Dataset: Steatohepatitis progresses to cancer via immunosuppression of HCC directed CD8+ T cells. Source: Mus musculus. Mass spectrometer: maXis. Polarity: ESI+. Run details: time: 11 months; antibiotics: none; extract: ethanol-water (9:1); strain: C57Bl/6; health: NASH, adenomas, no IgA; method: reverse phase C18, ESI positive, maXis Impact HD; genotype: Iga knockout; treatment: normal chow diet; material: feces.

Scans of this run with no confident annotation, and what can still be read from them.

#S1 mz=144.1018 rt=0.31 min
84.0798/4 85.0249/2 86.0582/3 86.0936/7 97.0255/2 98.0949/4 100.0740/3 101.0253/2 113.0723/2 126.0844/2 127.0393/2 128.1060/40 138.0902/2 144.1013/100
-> Tentative composition C7H14NO2+. This ion alone may not settle the call.

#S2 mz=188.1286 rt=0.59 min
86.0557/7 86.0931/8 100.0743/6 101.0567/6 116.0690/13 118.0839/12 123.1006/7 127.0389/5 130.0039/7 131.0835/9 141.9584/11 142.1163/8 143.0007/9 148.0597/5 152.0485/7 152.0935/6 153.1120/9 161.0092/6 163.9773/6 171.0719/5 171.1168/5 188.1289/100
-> Tentative composition C9H18NO3+.

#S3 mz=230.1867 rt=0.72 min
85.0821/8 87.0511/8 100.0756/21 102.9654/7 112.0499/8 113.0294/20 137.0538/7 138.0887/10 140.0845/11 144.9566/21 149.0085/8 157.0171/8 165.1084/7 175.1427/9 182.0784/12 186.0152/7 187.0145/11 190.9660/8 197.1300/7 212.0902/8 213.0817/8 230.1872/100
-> Tentative composition C11H24N3O2+. A better scan would help confirm this.
